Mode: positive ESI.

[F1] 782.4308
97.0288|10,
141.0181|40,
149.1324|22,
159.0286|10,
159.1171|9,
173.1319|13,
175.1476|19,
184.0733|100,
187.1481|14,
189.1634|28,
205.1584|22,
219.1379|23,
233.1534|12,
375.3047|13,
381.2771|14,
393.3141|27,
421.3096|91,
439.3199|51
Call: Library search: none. Formula: undetermined. By mass alone: 173.1319 C13H17+, 159.1171 C12H15+, 149.1324 C11H17+, 97.0288 C5H5O2+. RT 6.6 min.

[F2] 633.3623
109.1015|22 "C8H13+",
141.0181|100 "C6H5O4+",
147.1166|28 "C11H15+",
149.1322|33 "C11H17+",
159.1165|22 "C12H15+",
161.1323|22 "C12H17+",
173.1323|33 "C13H17+",
175.1480|36 "C13H19+",
187.1478|40 "C14H19+",
189.1636|46 "C14H21+",
201.1633|26 "C15H21+",
203.1795|26 "C15H23+",
205.1584|30 "C14H21O+",
219.1377|40 "C14H19O2+",
375.3046|28 "C28H39+",
393.3145|36 "C28H41O+",
421.3092|84 "C29H41O2+",
439.3201|29 "C29H43O3+"
Call: Tentatively C=C1CCC2(C(=O)O)CCC3(C)C(=CCC4C5(C)CCC(OC6OC(C(=O)O)C(O)C(O)C6O)C(C)(CO)C5CCC43C)C2C1 or a related isomer (C35H52O10, [M+H]+). RT 6.6 min.

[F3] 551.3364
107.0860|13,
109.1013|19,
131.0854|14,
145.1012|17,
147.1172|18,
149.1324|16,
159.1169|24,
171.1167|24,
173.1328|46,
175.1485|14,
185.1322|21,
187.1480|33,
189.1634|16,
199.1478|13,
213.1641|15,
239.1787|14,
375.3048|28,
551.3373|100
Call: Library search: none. Formula candidates: C34H47O6+ (100% of fragment height). Under C34H47O6+: assigned ions: 375.3048 C28H39+, 239.1787 C18H23+, 213.1641 C16H21+, 199.1478 C15H19+, 189.1634 C14H21+, 187.1480 C14H19+, 185.1322 C14H17+, 175.1485 C13H19+, 173.1328 C13H17+, 171.1167 C13H15+, 159.1169 C12H15+, 149.1324 C11H17+, 147.1172 C11H15+, 145.1012 C11H13+, 131.0854 C10H11+, 109.1013 C8H13+, 107.0860 C8H11+. Precursor loses C6H8O6 to 375.3048. RT 6.6 min.

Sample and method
Species: Beta vulgaris
Mass spectrometer: Orbitrap Fusion
Sample: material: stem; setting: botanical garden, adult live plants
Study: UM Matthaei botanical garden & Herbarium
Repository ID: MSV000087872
